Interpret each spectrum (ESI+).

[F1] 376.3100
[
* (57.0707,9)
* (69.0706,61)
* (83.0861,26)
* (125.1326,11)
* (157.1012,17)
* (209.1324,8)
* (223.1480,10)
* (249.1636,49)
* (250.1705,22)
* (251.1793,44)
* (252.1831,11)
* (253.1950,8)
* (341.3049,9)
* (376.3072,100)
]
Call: Low-mass fragments fit 157.1012 C12H13+, 125.1326 C9H17+, 83.0861 C6H11+, 69.0706 C5H9+, 57.0707 C4H9+. No confident formula. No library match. Retention 3647 s.

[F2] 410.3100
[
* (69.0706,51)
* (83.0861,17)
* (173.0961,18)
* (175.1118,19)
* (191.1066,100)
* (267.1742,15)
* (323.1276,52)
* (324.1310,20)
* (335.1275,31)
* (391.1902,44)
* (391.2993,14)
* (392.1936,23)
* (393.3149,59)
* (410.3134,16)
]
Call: Low-mass fragments fit 83.0861 C6H11+, 69.0706 C5H9+. No confident formula. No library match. Retention 3650 s.

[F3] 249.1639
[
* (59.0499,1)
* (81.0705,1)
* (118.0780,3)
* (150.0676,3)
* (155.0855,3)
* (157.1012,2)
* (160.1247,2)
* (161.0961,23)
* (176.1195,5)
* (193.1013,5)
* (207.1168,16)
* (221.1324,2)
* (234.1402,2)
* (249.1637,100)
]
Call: Tentative composition C19H21+. Confidence 0.76. Retention 3657 s.
Fragment ions: 81.0705: C6H9+ | 118.0780: C9H10+• | 155.0855: C12H11+ (loss of C7H10) | 157.1012: C12H13+ (loss of C7H8) | 160.1247: C12H16+• | 193.1013: C15H13+ (loss of C4H8) | 207.1168: C16H15+ (loss of C3H6) | 221.1324: C17H17+ (loss of C2H4) | 234.1402: C18H18+• | 249.1637: C19H21+ (precursor)

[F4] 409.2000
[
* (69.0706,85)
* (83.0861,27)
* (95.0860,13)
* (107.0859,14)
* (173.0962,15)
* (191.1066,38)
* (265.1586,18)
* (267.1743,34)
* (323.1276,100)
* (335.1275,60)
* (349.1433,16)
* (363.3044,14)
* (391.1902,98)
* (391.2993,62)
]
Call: Ion C25H29O5+, likely [M+H]+ of C25H28O5; structure open. A better scan would help confirm this. Confidence 0.85. Retention 3658 s.
Fragment ions: 69.0706: C5H9+ | 83.0861: C6H11+ | 95.0860: C7H11+ | 107.0859: C8H11+ | 173.0962: C12H13O+ | 191.1066: C12H15O2+ | 265.1586: C19H21O+ | 267.1743: C19H23O+ | 323.1276: C20H19O4+ (loss of C5H10O) | 335.1275: C21H19O4+ (loss of C4H10O) | 349.1433: C22H21O4+ (loss of C3H8O) | 391.1902: C25H27O4+ (loss of H2O)

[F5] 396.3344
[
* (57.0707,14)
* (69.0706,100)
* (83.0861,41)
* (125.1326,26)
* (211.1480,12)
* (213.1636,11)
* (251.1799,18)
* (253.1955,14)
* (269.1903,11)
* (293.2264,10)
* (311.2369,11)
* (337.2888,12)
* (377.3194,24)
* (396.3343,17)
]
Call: Low-mass fragments fit 125.1326 C9H17+, 83.0861 C6H11+, 69.0706 C5H9+, 57.0707 C4H9+. No confident formula. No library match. Retention 3662 s.

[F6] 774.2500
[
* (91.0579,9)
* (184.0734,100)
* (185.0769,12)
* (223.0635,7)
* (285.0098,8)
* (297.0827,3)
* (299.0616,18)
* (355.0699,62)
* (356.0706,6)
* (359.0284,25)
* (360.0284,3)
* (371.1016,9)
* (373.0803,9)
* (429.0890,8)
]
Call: Likely siloxane background ion. Confidence 0.95. Retention 3663 s.

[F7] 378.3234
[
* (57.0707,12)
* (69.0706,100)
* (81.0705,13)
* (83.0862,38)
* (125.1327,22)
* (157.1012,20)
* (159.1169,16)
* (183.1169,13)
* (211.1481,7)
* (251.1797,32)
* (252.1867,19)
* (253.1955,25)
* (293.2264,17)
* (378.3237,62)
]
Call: Low-mass fragments fit 159.1169 C12H15+, 157.1012 C12H13+, 125.1327 C9H17+, 83.0862 C6H11+, 81.0705 C6H9+, 69.0706 C5H9+, 57.0707 C4H9+. No confident formula. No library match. Retention 3664 s.

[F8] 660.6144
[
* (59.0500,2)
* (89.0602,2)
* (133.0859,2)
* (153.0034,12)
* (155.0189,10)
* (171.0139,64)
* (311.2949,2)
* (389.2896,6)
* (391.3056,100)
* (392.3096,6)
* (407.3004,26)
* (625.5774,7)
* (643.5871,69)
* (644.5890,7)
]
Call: Tentative composition C39H82NO6+. Confidence 0.53. Retention 3671 s.
Fragment ions: 391.3056: C21H43O6+ | 625.5774: C39H77O5+ (loss of H2O + NH3) | 643.5871: C39H79O6+ (loss of NH3)

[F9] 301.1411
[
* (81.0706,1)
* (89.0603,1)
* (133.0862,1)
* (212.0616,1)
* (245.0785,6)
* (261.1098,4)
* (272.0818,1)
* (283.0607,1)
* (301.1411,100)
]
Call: Tentative composition C16H22NaO4+. Confidence 0.84. Retention 3685 s.
Fragment ions: 81.0706: C6H9+ | 245.0785: C12H14NaO4+ (loss of C4H8) | 261.1098: C13H18NaO4+ (loss of C3H4) | 301.1411: C16H22NaO4+ (precursor)

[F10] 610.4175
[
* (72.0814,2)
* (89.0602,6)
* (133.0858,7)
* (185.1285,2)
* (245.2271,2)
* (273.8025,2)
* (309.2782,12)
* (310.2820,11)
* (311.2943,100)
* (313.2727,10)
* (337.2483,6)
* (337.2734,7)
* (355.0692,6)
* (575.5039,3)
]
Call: Low-mass fragments fit 89.0602 C4H9O2+. No confident formula. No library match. Retention 3697 s.

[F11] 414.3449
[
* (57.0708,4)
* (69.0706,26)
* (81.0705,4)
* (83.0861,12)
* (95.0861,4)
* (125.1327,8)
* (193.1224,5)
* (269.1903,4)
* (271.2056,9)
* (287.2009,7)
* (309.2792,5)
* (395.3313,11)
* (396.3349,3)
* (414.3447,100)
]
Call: Low-mass fragments fit 125.1327 C9H17+, 95.0861 C7H11+, 83.0861 C6H11+, 81.0705 C6H9+, 69.0706 C5H9+. No confident formula. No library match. Retention 3698 s.

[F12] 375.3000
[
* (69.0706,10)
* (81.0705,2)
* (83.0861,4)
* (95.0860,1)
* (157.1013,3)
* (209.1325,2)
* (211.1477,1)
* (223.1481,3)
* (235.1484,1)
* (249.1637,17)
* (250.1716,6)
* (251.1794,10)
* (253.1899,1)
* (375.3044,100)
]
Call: Low-mass fragments fit 157.1013 C12H13+, 95.0860 C7H11+, 83.0861 C6H11+, 81.0705 C6H9+, 69.0706 C5H9+. Tentative formulas, best first: C23H39N2O2+ 0.11. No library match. Retention 3703 s.

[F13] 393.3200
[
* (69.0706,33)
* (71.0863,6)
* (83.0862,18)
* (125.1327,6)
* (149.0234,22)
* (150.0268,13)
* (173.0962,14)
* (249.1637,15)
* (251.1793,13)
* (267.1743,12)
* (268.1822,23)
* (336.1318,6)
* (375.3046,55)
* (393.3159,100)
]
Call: Low-mass fragments fit 125.1327 C9H17+, 83.0862 C6H11+, 71.0863 C5H11+, 69.0706 C5H9+. No confident formula. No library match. Retention 3709 s.

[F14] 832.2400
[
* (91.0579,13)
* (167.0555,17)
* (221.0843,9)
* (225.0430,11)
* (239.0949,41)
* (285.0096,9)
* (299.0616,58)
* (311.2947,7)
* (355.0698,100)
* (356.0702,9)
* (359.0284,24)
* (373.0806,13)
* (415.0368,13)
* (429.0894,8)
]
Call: Likely siloxane background ion. Confidence 0.95. Retention 3710 s.

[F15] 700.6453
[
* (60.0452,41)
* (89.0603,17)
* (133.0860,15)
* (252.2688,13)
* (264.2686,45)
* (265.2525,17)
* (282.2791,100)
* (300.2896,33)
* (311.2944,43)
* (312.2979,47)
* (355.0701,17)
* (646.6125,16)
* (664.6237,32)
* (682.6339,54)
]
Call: Ion C42H86NO6+, likely [M+H]+ of C42H85NO6; structure open. Confidence 0.92. Retention 3711 s.
Fragment ions: 60.0452: C2H6NO+ | 252.2688: C17H34N+ | 264.2686: C18H34N+ | 265.2525: C18H33O+ | 282.2791: C18H36NO+ | 300.2896: C18H38NO2+ | 311.2944: C20H39O2+ | 646.6125: C42H80NO3+ (loss of 3 H2O) | 664.6237: C42H82NO4+ (loss of 2 H2O) | 682.6339: C42H84NO5+ (loss of H2O)

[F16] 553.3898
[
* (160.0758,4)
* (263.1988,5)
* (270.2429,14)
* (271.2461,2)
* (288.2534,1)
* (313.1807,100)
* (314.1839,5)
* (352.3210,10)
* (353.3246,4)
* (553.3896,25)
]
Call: Tentative composition C30H58NaO5S+. Confidence 0.71. Retention 3723 s.
Chance of each structure for C30H58O5S [M+Na]+: Didodecyl 3,3'-sulphinylbispropionate, CCCCCCCCCCCCOC(=O)CC[S+]([O-])CCC(=O)OCCCCCCCCCCCC (37%) | other (63%)
Fragment ions: 263.1988: C15H28NaO2+ | 313.1807: C15H30NaO3S+ | 553.3896: C30H58NaO5S+ (precursor)

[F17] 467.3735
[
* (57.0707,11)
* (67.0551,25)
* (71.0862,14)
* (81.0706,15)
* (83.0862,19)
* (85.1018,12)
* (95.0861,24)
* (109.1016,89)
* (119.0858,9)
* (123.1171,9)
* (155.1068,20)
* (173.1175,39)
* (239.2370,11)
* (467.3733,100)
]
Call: Tentative composition C28H51O5+. Confidence 0.81. Retention 3724 s.
Fragment ions: 57.0707: C4H9+ | 67.0551: C5H7+ | 71.0862: C5H11+ | 81.0706: C6H9+ | 83.0862: C6H11+ | 85.1018: C6H13+ | 95.0861: C7H11+ | 109.1016: C8H13+ | 119.0858: C9H11+ | 123.1171: C9H15+ | 155.1068: C9H15O2+ | 173.1175: C9H17O3+ | 239.2370: C16H31O+ | 467.3733: C28H51O5+ (precursor)

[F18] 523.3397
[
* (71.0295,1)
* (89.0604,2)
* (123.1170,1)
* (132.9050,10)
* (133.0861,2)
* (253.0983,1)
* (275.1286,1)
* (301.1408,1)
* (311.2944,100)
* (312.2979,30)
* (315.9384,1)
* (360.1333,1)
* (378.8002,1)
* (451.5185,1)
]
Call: Tentative composition C28H52KO6+. Retention 3731 s.
Fragment ions: 311.2944: C20H39O2+

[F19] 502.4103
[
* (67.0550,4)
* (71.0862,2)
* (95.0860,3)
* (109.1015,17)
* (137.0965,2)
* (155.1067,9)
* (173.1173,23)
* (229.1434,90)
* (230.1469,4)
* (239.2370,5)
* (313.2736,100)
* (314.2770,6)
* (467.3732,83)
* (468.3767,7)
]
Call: Tentative composition C28H56NO6+. Retention 3735 s.
Fragment ions: 109.1015: C8H13+ | 155.1067: C9H15O2+ | 173.1173: C9H17O3+ | 229.1434: C12H21O4+ | 239.2370: C16H31O+ | 313.2736: C19H37O3+ | 467.3732: C28H51O5+ (loss of H2O + NH3)

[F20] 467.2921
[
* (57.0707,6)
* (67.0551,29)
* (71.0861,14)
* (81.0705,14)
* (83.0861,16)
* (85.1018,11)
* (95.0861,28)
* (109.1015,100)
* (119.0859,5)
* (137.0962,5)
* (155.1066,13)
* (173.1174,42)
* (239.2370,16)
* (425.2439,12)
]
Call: Tentatively Ergosterol peroxide, CC(C)C(C)C=CC(C)C1CCC2C1(C)CCC1C23C=CC2(CC(O)CCC12C)OO3 or a related isomer (C28H44O3, [M+K]+). Another ion of the same compound would help confirm this. Confidence 0.56. Retention 3736 s.
Fragment ions: 57.0707: C4H9+ | 67.0551: C5H7+ | 71.0861: C5H11+ | 81.0705: C6H9+ | 83.0861: C6H11+ | 85.1018: C6H13+ | 95.0861: C7H11+ | 109.1015: C8H13+ | 119.0859: C9H11+ | 137.0962: C9H13O+ | 155.1066: C9H15O2+ | 173.1174: C9H17O3+ | 239.2370: C16H31O+

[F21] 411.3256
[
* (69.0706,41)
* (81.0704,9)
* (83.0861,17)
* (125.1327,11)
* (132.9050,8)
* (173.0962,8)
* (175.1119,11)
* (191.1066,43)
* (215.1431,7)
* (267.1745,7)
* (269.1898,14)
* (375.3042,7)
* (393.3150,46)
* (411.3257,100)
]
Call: Tentatively CC(C)C(C)C=CC(C)C1CCC2C3=C(CCC21C)C1(C)CCC(O)CC1=CC3=O or a related isomer (C28H42O2, [M+H]+). Class: Steroids and steroid derivatives. Confidence 0.51. Retention 3739 s.
Chance of each structure: CC(C)C(C)C=CC(C)C1CCC2C3=C(CCC21C)C1(C)CCC(O)CC1=CC3=O as [M+H]+ (44%) | Ergosterol peroxide, CC(C)C(C)C=CC(C)C1CCC2C1(C)CCC1C23C=CC2(CC(O)CCC12C)OO3 as [M+H-H2O]+ (4%) | other (52%)
Fragment ions: 69.0706: C5H9+ | 81.0704: C6H9+ | 83.0861: C6H11+ | 125.1327: C9H17+ | 173.0962: C12H13O+ | 175.1119: C12H15O+ | 191.1066: C12H15O2+ | 215.1431: C15H19O+ | 267.1745: C19H23O+ | 269.1898: C19H25O+ | 375.3042: C28H39+ (loss of 2 H2O) | 393.3150: C28H41O+ (loss of H2O) | 411.3257: C28H43O2+ (precursor)

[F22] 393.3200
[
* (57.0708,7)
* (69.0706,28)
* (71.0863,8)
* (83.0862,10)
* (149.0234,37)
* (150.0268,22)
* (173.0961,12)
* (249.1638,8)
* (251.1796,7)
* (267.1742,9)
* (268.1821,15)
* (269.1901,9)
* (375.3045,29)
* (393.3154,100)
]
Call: Low-mass fragments fit 83.0862 C6H11+, 71.0863 C5H11+, 69.0706 C5H9+, 57.0708 C4H9+. No confident formula. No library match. Retention 3744 s.

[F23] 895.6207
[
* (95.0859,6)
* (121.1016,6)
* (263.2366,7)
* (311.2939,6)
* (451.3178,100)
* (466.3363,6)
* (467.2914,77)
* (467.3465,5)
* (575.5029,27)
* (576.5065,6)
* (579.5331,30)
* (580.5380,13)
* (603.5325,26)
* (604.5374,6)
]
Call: Low-mass fragments fit 121.1016 C9H13+, 95.0859 C7H11+. No confident formula. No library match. Retention 3744 s.

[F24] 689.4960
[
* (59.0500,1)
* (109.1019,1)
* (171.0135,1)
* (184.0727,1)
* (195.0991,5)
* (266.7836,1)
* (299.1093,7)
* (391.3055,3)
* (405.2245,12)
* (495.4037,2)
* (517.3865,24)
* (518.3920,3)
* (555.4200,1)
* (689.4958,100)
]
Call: Tentative composition C39H70NaO8+. Retention 3766 s.
Fragment ions: 59.0500: C3H7O+ | 109.1019: C8H13+ | 171.0135: C3H7O8+ | 195.0991: C9H16NaO3+ | 391.3055: C21H43O6+ | 405.2245: C21H34NaO6+ | 517.3865: C30H54NaO5+ | 689.4958: C39H70NaO8+ (precursor)

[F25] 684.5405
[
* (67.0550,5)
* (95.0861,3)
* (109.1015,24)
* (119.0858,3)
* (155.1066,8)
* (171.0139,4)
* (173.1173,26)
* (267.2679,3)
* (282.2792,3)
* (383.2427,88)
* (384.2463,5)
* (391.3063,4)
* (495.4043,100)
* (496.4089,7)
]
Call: Tentative composition C39H74NO8+. Retention 3767 s.
Fragment ions: 67.0550: C5H7+ | 109.1015: C8H13+ | 155.1066: C9H15O2+ | 171.0139: C3H7O8+ | 173.1173: C9H17O3+ | 383.2427: C21H35O6+ | 495.4043: C30H55O5+

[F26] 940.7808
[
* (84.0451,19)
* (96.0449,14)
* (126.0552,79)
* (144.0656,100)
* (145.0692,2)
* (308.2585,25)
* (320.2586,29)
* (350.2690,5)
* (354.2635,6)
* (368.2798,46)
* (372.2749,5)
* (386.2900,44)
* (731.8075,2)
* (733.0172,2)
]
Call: Low-mass fragments fit 144.0656 C6H10NO3+, 126.0552 C6H8NO2+, 96.0449 C5H6NO+, 84.0451 C4H6NO+. Often a marker: 84.0451 (glutamate or glutamine fragment); isomers are possible. No confident formula. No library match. Retention 3767 s.

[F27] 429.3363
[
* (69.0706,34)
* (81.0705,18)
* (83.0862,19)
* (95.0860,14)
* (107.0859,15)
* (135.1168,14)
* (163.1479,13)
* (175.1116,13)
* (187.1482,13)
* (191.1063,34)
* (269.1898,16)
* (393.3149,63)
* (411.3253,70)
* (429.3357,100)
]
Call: Tentatively Ergosterol peroxide, CC(C)C(C)C=CC(C)C1CCC2C1(C)CCC1C23C=CC2(CC(O)CCC12C)OO3 or a related isomer (C28H44O3, [M+H]+). Confidence 0.60. Retention 3797 s.
Chance of each structure for C28H44O3 [M+H]+: Ergosterol peroxide, CC(C)C(C)C=CC(C)C1CCC2C1(C)CCC1C23C=CC2(CC(O)CCC12C)OO3 (35%) | 3beta,5alpha-dihydroxyergosta-7,22-dien-6-one, CC(C)C(C)C=CC(C)C1CCC2C3=CC(=O)C4(O)CC(O)CCC4(C)C3CCC21C (15%) | CC(C)C(C)C=CC(C)C1CCC2C3=CC(=O)C4CCCC(O)(O)C4(C)C3CCC21C (4%) | CC(C)C(C)C=CC(C)C1CCC2(C)C1CCC1C3(C)CCC(O)CC34C=CC12OO4 (4%) | Ananstrep C, CC(C)C(C)C=CC(C)C1CCC2C3=C(CCC21C)C1(C)CCC(O)CC12OC2C3O (3%) | other (39%)
Fragment ions: 69.0706: C5H9+ | 81.0705: C6H9+ | 83.0862: C6H11+ | 95.0860: C7H11+ | 107.0859: C8H11+ | 135.1168: C10H15+ | 163.1479: C12H19+ | 175.1116: C12H15O+ | 187.1482: C14H19+ | 191.1063: C12H15O2+ | 269.1898: C19H25O+ | 393.3149: C28H41O+ (loss of 2 H2O) | 411.3253: C28H43O2+ (loss of H2O) | 429.3357: C28H45O3+ (precursor)

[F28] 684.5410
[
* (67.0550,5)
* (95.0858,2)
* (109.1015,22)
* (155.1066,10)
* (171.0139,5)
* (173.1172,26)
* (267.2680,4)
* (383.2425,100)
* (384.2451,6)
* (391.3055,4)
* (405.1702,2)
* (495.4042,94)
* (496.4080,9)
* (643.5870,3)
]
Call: Tentative composition C39H74NO8+. Retention 3798 s.
Fragment ions: 67.0550: C5H7+ | 109.1015: C8H13+ | 155.1066: C9H15O2+ | 171.0139: C3H7O8+ | 173.1172: C9H17O3+ | 383.2425: C21H35O6+ | 391.3055: C21H43O6+ | 495.4042: C30H55O5+

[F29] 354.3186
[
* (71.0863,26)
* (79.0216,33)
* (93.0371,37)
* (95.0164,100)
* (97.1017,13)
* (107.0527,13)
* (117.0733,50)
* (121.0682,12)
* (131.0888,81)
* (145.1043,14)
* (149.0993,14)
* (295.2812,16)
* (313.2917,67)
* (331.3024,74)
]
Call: Low-mass fragments fit 97.1017 C7H13+, 71.0863 C5H11+. No confident formula. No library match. Retention 3807 s.

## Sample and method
Source: Aspergillus nidulans
Instrument: Q Exactive
Preparation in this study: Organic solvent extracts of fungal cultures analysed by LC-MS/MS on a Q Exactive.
This injection: extract: organic solvent extract; strain: FGSC A4; genotype: wild type
Data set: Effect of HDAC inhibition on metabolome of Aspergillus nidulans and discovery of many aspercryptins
